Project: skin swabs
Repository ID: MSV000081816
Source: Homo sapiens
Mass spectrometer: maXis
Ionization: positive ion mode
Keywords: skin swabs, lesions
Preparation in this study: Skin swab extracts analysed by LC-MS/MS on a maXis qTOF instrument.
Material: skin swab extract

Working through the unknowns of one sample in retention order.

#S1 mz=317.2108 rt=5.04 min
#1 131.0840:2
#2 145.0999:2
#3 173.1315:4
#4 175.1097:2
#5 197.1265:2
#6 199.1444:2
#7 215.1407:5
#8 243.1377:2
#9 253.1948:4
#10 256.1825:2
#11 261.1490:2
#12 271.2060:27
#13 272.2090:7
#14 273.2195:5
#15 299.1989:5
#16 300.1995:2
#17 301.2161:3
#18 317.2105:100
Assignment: Tentatively 7-oxo-13-epi-pimara-8,15-dien-18-oic acid, C=CC1(C)CCC2=C(C1)C(=O)CC1C(C)(C(=O)O)CCCC21C or a related isomer (C20H28O3, [M+H]+). Likely class: Prenol lipids.
Fragment ions: 317.2105 precursor; 299.1989 C20H27O2+ (H2O lost); 273.2195 C19H29O+ (CO2 lost); 271.2060 C19H27O+ (CH2O2 lost); 261.1490 C16H21O3+ (C4H8 lost); 253.1948 C19H25+ (CH2O2 + H2O lost); 243.1377 C16H19O2+ (C4H10O lost); 215.1407 C15H19O+; 175.1097 C12H15O+; 173.1315 C13H17+; 145.0999 C11H13+; 131.0840 C10H11+
Ranked candidates for C20H28O3 [M+H]+: 7-oxo-13-epi-pimara-8,15-dien-18-oic acid, C=CC1(C)CCC2=C(C1)C(=O)CC1C(C)(C(=O)O)CCCC21C (36%); something else (64%)

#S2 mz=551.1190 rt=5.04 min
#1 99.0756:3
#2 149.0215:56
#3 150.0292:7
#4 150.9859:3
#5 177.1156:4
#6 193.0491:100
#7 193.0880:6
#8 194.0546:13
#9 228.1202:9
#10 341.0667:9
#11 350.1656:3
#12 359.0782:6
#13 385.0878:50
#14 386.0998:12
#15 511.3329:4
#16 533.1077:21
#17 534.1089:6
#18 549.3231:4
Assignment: Ion C28H23O12+, likely [M+H]+ of C28H22O12; structure open.
Fragment ions: 533.1077 C28H21O11+ (H2O lost); 359.0782 C18H15O8+; 341.0667 C18H13O7+; 193.0880 C11H13O3+; 193.0491 C10H9O4+; 149.0215 C8H5O3+
Ranked candidates for C28H22O12 [M+H]+: O=C(O)c1ccc(C(=O)OCCOC(=O)c2ccc(C(=O)OCCOC(=O)c3ccc(C(=O)O)cc3)cc2)cc1 (43%); something else (57%)

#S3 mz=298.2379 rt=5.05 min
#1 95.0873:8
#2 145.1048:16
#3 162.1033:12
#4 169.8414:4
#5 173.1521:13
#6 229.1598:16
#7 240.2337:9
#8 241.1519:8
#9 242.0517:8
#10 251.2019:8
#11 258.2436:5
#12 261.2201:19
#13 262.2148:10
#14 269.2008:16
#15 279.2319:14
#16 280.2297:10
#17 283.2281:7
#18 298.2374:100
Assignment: The ion is C17H32NO3+. This scan alone may not settle the call.

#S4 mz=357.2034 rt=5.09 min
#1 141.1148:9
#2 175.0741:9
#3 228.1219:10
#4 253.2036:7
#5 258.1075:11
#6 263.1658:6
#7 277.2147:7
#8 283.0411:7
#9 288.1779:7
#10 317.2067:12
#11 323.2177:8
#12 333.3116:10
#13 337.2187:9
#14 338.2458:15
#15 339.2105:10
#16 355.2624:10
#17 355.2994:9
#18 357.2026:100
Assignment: Ion formula probably C20H30NaO4+. This scan alone may not settle the call.

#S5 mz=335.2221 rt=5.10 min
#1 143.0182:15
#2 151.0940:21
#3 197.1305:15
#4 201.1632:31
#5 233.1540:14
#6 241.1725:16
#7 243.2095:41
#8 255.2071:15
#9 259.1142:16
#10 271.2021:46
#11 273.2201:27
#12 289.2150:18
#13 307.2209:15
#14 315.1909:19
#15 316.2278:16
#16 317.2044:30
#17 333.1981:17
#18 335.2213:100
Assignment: Ion C20H31O4+, likely [M+H]+ of C20H30O4; structure open.

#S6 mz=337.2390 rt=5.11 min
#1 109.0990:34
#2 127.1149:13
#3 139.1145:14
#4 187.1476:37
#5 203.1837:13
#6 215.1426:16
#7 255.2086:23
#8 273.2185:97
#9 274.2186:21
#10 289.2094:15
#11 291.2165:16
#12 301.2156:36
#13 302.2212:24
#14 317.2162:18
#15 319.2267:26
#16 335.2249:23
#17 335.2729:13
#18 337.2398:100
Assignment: Ion formula probably C20H33O4+.

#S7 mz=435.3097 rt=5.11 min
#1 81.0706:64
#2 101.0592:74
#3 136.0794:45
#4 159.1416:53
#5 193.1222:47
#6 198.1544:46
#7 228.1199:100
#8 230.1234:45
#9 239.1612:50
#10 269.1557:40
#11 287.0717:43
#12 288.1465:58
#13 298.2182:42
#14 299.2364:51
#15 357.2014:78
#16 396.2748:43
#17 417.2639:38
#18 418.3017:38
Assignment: Ion formula probably C26H43O5+. This scan alone may not settle the call. Much of the strong signal is not assigned to this ion.

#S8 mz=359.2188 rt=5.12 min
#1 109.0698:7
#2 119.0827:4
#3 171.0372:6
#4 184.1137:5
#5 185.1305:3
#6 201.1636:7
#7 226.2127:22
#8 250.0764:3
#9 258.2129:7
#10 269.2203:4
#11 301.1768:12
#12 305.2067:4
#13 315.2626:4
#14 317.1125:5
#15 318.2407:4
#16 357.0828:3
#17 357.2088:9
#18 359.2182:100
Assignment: Ion formula probably C20H32NaO4+. This scan alone may not settle the call.

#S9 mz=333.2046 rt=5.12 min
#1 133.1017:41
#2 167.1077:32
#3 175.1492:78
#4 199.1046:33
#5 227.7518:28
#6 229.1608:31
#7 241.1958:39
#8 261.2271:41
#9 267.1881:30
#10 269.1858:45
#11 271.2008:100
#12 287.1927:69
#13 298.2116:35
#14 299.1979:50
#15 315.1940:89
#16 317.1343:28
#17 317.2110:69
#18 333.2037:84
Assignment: Ion formula probably C20H29O4+.

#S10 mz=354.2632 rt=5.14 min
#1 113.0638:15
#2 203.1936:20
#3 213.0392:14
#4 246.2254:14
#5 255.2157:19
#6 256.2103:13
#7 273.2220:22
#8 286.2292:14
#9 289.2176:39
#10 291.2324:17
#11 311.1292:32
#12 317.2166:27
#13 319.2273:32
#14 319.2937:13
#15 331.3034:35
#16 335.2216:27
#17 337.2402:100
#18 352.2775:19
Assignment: Ion formula probably C20H36NO4+. Much of the strong signal is not assigned to this ion.

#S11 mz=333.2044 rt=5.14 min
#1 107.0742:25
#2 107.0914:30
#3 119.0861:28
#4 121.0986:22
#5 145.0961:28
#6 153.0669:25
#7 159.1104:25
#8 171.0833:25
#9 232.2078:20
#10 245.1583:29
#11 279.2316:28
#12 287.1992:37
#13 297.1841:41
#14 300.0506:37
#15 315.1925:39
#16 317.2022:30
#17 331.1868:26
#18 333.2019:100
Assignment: Ion C20H29O4+, likely [M+H]+ of C20H28O4; structure open. Much of the strong signal is not assigned to this ion.

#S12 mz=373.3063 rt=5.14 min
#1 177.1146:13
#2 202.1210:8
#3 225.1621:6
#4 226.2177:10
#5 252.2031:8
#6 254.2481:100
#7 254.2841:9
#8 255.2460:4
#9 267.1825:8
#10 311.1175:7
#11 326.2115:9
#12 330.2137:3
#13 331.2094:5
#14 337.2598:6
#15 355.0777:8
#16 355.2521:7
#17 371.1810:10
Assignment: Ion formula probably C20H41N2O4+.
Fragment ions: 254.2841 C17H36N+; 254.2481 C16H32NO+; 226.2177 C14H28NO+; 202.1210 C13H16NO+
Ranked candidates for C20H40N2O4 [M+H]+: CCCCCCCCCCCCCC(=O)NCCN(CCO)CC(=O)O (46%); something else (54%)

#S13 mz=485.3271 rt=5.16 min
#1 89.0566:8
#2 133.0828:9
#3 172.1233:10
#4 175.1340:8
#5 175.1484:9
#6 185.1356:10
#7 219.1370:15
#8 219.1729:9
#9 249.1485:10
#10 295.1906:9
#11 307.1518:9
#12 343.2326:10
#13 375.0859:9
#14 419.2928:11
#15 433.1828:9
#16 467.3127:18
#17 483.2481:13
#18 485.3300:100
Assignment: Ion formula probably C30H45O5+.

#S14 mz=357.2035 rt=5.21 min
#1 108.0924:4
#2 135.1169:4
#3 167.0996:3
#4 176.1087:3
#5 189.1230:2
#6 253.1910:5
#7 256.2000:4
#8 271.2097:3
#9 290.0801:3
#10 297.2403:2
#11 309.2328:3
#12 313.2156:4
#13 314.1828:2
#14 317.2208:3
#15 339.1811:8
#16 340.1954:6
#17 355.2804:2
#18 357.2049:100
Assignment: Ion formula probably C20H30NaO4+. This scan alone may not settle the call.

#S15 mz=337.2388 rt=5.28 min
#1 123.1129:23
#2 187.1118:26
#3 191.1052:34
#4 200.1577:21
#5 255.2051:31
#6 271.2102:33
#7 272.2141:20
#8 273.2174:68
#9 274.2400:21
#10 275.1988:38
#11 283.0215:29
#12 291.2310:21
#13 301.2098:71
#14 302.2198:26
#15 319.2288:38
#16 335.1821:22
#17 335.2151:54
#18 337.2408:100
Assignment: Ion formula probably C20H33O4+. Much of the strong signal is not assigned to this ion.

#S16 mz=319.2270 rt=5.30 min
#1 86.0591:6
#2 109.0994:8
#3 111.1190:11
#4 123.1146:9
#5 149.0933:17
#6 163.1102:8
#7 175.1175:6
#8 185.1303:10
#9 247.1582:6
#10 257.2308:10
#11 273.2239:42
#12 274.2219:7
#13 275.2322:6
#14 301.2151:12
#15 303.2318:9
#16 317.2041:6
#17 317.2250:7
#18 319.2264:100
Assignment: The ion is C20H31O3+.

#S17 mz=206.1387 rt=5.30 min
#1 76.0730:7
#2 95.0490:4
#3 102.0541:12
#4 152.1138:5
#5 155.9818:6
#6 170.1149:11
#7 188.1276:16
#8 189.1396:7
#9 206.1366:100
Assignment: The ion is C9H20NO4+. This scan alone may not settle the call.

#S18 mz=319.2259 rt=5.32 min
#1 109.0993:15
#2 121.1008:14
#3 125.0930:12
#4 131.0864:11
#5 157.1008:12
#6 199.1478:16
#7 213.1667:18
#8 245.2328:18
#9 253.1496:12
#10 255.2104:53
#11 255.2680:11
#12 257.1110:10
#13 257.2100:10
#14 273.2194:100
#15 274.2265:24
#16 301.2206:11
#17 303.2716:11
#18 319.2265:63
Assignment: Ion C20H31O3+, likely [M+H]+ of C20H30O3; structure open.
Fragment ions: 319.2265 precursor; 273.2194 C19H29O+ (CH2O2 lost); 255.2104 C19H27+ (CH2O2 + H2O lost); 199.1478 C15H19+; 157.1008 C12H13+; 131.0864 C10H11+; 121.1008 C9H13+; 109.0993 C8H13+
Ranked candidates for C20H30O3 [M+H]+: Isosteviol, CC12CCC3C(CCC4C(C)(C(=O)O)CCCC34C)(CC1=O)C2 (13%); Steviol, C=C1CC23CCC4C(C)(C(=O)O)CCCC4(C)C2CCC1(O)C3 (3%); something else (84%)

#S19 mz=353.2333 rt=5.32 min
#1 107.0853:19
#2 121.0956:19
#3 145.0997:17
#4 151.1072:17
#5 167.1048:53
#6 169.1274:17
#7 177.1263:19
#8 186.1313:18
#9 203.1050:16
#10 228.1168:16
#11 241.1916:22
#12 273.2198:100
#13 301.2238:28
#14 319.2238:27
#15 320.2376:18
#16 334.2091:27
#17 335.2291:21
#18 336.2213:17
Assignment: Ion formula probably C20H33O5+. Much of the strong signal is not assigned to this ion.

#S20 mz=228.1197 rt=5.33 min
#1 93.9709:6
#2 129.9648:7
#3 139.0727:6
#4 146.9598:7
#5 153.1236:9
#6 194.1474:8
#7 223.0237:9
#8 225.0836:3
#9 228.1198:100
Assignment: The ion is C9H19NNaO4+. Another ion of the same compound would help confirm this.

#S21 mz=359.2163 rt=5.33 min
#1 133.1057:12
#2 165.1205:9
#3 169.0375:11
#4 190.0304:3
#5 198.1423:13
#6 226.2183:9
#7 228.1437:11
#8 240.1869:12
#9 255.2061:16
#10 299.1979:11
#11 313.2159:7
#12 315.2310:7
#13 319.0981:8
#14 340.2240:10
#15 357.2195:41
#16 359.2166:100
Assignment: Ion formula probably C20H32NaO4+. This scan alone may not settle the call.

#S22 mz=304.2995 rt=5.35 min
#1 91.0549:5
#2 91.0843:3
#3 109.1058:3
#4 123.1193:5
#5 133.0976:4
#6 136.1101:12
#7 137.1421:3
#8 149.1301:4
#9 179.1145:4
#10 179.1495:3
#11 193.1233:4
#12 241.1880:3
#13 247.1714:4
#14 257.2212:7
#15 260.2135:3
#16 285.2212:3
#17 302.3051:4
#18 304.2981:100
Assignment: Ion formula probably C21H38N+. This scan alone may not settle the call.

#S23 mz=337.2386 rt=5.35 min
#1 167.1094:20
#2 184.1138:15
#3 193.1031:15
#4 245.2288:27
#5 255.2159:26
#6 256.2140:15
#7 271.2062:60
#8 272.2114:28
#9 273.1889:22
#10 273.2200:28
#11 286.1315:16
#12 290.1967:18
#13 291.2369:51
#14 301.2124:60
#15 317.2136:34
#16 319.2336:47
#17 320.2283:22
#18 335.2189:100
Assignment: Mass differences fit CH2O2 + H2O to 273.2200. Tentative formulas, best first: C20H33O4+, score 0.57. If right, neutral C20H32O4, [M+H]+. Assuming C20H33O4+: fragments: 301.2124 C20H29O2+, 273.2200 C19H29O+, 271.2062 C19H27O+, 245.2288 C18H29+.

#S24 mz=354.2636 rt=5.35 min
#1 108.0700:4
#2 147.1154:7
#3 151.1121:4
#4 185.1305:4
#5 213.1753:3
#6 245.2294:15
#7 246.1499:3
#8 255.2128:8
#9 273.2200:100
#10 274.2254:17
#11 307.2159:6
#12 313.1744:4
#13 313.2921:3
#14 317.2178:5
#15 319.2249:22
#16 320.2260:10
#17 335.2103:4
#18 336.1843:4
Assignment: Ion formula probably C20H36NO4+.
Fragment ions: 319.2249 C20H31O3+ (H2O + NH3 lost); 273.2200 C19H29O+ (CH7NO3 lost); 255.2128 C19H27+ (CH9NO4 lost); 185.1305 C14H17+; 151.1121 C10H15O+; 147.1154 C11H15+

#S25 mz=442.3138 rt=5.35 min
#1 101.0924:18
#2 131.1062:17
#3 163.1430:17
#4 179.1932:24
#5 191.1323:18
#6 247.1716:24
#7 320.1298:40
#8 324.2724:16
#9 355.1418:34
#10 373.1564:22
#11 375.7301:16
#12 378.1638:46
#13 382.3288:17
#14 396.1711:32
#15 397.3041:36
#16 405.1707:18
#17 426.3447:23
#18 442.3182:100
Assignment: The ion is C22H45NNaO6+. Another ion of the same compound would help confirm this. Much of the strong signal is not assigned to this ion.
